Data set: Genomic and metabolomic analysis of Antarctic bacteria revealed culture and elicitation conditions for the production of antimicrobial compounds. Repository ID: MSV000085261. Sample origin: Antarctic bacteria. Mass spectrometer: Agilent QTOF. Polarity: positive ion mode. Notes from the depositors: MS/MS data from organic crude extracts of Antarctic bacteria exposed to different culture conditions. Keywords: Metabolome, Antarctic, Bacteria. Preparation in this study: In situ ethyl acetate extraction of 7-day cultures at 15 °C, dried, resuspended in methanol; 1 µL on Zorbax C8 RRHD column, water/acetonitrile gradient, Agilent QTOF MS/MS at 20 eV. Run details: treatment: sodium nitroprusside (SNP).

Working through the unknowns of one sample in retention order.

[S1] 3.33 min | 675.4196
(157.121, 5.7) C9H17O2+, (209.161, 6.2), (288.117, 5.1), (314.113, 6.2), (391.205, 45.6) C20H32NaO6+, (392.211, 20.4), (409.227, 4.5), (510.350, 7.4), (663.468, 5.5), (675.424, 100.0) C40H60NaO7+ precursor
ID: Ion C40H60NaO7+, likely [M+Na]+ of C40H60O7; structure open. A better scan would help confirm this.

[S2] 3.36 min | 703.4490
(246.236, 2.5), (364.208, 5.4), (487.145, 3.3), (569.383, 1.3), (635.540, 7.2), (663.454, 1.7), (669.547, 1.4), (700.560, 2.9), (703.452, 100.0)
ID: Ion formula probably C42H64NaO7+. A better scan would help confirm this.

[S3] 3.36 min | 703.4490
(158.962, 3.0), (228.115, 4.9), (468.163, 2.5), (475.720, 1.7), (492.477, 3.5), (635.387, 3.6) C37H56NaO7+ (C5H8 lost), (671.428, 3.1) C41H60NaO6+ (CH4O lost), (686.519, 3.1), (687.416, 2.0) C41H60NaO7+ (CH4 lost), (703.451, 100.0) C42H64NaO7+ precursor
ID: Ion C42H64NaO7+, likely [M+Na]+ of C42H64O7; structure open. A better scan would help confirm this.
Structure candidates for C42H64O7 [M+Na]+, most likely first: CCCCCCCCCCCCCCCCCC(=O)OCC(O)C1OC(c2ccc(C)c(C)c2)OC2COC(c3ccc(C)c(C)c3)OC21 (0.35); other (0.65)

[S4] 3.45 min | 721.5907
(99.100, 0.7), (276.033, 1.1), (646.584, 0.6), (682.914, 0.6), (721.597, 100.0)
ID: Ion formula probably C51H77O2+. A better scan would help confirm this.

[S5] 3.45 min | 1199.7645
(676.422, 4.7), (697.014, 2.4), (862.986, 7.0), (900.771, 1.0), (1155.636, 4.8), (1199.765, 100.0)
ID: Ion formula probably C73H108NaO12+. A better scan would help confirm this.

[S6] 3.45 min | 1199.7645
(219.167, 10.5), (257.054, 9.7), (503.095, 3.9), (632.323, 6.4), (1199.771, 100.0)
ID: Ion formula probably C73H108NaO12+. A better scan would help confirm this.

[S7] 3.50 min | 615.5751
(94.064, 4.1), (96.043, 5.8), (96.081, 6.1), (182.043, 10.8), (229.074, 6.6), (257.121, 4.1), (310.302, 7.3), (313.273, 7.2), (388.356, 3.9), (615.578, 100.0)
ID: By mass alone: 96.081 C6H10N+. No confident formula. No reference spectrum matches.

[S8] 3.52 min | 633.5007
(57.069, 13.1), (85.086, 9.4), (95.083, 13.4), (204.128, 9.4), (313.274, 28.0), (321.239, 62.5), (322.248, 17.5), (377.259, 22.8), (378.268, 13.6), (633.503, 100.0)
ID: By mass alone: 57.069 C4H9+. No confident formula. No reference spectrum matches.

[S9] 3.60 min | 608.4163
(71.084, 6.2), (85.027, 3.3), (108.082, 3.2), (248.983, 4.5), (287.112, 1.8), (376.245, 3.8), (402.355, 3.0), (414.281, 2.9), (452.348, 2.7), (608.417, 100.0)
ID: Ion formula probably C36H60NNaO3P+. Another ion of the same compound would help confirm this.

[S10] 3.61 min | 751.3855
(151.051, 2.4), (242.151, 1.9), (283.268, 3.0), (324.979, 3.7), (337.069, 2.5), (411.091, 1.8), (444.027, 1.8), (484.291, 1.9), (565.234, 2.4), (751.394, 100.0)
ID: No confident formula. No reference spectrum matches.

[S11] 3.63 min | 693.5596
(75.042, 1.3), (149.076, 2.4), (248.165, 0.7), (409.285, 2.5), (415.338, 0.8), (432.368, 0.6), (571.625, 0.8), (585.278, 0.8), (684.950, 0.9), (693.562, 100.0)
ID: Ion formula probably C40H78NaO7+. A better scan would help confirm this.

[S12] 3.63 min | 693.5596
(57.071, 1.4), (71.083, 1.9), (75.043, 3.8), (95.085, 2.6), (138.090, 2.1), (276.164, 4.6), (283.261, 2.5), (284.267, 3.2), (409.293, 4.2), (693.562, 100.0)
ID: Ion formula probably C40H78NaO7+. A better scan would help confirm this.

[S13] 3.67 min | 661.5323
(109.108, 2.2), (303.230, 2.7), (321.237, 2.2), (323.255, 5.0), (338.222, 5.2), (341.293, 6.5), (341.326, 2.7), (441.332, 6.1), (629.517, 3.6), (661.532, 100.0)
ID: Ion formula probably C39H74NaO6+. A better scan would help confirm this.

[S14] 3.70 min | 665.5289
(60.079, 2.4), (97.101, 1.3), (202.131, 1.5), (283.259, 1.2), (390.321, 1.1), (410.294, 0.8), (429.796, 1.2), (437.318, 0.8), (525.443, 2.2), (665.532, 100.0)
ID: By mass alone: 97.101 C7H13+, 60.079 C3H10N+. No confident formula. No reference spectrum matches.

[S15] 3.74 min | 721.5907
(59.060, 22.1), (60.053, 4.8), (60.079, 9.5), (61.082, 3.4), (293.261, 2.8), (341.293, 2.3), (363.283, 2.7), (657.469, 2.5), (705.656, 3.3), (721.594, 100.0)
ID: By mass alone: 60.079 C3H10N+, 59.060 C2H7N2+. No confident formula. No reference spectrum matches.

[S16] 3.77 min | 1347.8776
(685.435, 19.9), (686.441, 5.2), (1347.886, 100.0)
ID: Ion formula probably C84H126NaO8P2+. Another ion of the same compound would help confirm this.

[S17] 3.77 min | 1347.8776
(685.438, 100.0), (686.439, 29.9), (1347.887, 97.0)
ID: Ion formula probably C84H126NaO8P2+. Another ion of the same compound would help confirm this. Much of the strong signal is not assigned to this ion.

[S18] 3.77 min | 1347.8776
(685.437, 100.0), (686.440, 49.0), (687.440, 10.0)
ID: Ion formula probably C84H126NaO8P2+. Another ion of the same compound would help confirm this. Much of the strong signal is not assigned to this ion.

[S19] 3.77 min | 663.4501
(263.705, 1.4), (320.068, 1.7), (439.212, 1.7), (495.260, 5.5) C30H40O4P+, (551.321, 5.0), (552.337, 3.3), (607.391, 14.0) C38H56O4P+ (C4H8 lost), (608.383, 4.6), (659.280, 1.3), (663.453, 100.0) C42H64O4P+ precursor
ID: Ion C42H64O4P+, likely [M+H]+ of C42H63O4P; structure open. A better scan would help confirm this.
Structure candidates for C42H63O4P [M+H]+, most likely first: Tris(2,4-di-tert-butylphenyl)phosphate, CC(C)(C)c1ccc(OP(=O)(Oc2ccc(C(C)(C)C)cc2C(C)(C)C)Oc2ccc(C(C)(C)C)cc2C(C)(C)C)c(C(C)(C)C)c1 (0.22); CC(C)(C)c1cc(OP(=O)(Oc2ccc(C(C)(C)C)cc2C(C)(C)C)Oc2ccc(C(C)(C)C)cc2C(C)(C)C)cc(C(C)(C)C)c1 (0.04); tris(2,6-ditert-butylphenyl) phosphate, CC(C)(C)c1cccc(C(C)(C)C)c1OP(=O)(Oc1c(C(C)(C)C)cccc1C(C)(C)C)Oc1c(C(C)(C)C)cccc1C(C)(C)C (0.04); tris(2,5-ditert-butylphenyl) phosphate, CC(C)(C)c1ccc(C(C)(C)C)c(OP(=O)(Oc2cc(C(C)(C)C)ccc2C(C)(C)C)Oc2cc(C(C)(C)C)ccc2C(C)(C)C)c1 (0.04); other (0.66)

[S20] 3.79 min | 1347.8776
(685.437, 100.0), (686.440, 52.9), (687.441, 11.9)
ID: The ion is C84H126NaO8P2+. Another ion of the same compound would help confirm this. Much of the strong signal is not assigned to this ion.

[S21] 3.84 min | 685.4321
(198.862, 0.8), (528.418, 0.7), (539.099, 0.7), (556.455, 1.2), (565.431, 2.3) C39H58NaO+, (683.036, 1.3), (685.438, 100.0) C42H63NaO4P+ precursor
ID: [M+Na]+ of C42H63O4P; a weak lead is Tris(2,4-di-tert-butylphenyl)phosphate, CC(C)(C)c1ccc(OP(=O)(Oc2ccc(C(C)(C)C)cc2C(C)(C)C)Oc2ccc(C(C)(C)C)cc2C(C)(C)C)c(C(C)(C)C)c1 or something close to it. Another ion of the same compound would help confirm this.

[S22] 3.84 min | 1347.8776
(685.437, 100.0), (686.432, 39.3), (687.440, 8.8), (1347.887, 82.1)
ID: The ion is C84H126NaO8P2+. Another ion of the same compound would help confirm this. Much of the strong signal is not assigned to this ion.

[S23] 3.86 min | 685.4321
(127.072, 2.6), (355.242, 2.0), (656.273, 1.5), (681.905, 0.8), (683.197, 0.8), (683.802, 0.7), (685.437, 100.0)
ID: The ion is C42H63NaO4P+. Another ion of the same compound would help confirm this.

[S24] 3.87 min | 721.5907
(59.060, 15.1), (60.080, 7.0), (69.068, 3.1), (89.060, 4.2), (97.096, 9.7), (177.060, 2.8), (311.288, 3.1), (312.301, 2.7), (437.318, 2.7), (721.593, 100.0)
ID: A weak lead: HexCer 33:0;O3, C39H77NO9, [M+NH4]+.

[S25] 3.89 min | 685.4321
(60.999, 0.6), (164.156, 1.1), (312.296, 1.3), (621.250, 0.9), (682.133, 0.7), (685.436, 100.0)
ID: The ion is C42H63NaO4P+. Another ion of the same compound would help confirm this.

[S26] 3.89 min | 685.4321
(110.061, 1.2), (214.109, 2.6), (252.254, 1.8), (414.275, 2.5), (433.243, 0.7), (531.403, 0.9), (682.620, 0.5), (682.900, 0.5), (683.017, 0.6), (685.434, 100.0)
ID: The ion is C42H63NaO4P+. Another ion of the same compound would help confirm this.

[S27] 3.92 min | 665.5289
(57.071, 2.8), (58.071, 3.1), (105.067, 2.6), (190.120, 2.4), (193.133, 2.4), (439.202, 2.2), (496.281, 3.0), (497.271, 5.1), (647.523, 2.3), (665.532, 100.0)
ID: Losses from the precursor: H2O to 647.523. By mass alone: 57.071 C4H9+. No confident formula. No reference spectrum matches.

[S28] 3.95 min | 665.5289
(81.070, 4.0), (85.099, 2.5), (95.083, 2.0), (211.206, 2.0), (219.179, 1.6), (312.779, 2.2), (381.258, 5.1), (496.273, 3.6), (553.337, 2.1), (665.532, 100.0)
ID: By mass alone: 85.099 C6H13+. No confident formula. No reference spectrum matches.

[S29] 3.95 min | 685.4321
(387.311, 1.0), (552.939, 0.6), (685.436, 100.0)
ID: Tentatively Tris(2,4-di-tert-butylphenyl)phosphate, CC(C)(C)c1ccc(OP(=O)(Oc2ccc(C(C)(C)C)cc2C(C)(C)C)Oc2ccc(C(C)(C)C)cc2C(C)(C)C)c(C(C)(C)C)c1 (C42H63O4P, [M+Na]+). Another ion of the same compound would help confirm this.

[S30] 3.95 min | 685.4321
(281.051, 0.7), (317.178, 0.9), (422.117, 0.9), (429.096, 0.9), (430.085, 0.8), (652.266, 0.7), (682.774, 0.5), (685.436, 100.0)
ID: The ion is C42H63NaO4P+. Another ion of the same compound would help confirm this.

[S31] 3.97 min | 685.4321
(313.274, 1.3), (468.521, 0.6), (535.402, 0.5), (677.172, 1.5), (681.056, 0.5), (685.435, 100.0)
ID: Ion formula probably C42H63NaO4P+. Another ion of the same compound would help confirm this.

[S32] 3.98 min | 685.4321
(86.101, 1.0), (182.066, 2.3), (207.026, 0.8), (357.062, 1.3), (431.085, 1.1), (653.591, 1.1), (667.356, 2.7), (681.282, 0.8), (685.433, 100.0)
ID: Ion formula probably C42H63NaO4P+. Another ion of the same compound would help confirm this.

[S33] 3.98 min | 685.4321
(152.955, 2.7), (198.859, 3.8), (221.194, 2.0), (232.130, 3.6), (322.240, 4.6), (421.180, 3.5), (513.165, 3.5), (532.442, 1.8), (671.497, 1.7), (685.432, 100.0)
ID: Ion formula probably C42H63NaO4P+. Another ion of the same compound would help confirm this.

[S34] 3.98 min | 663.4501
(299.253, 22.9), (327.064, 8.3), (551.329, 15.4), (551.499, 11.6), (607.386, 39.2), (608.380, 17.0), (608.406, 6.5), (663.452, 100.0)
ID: Tentatively Tris(2,4-di-tert-butylphenyl)phosphate, CC(C)(C)c1ccc(OP(=O)(Oc2ccc(C(C)(C)C)cc2C(C)(C)C)Oc2ccc(C(C)(C)C)cc2C(C)(C)C)c(C(C)(C)C)c1 (C42H63O4P, [M+H]+).
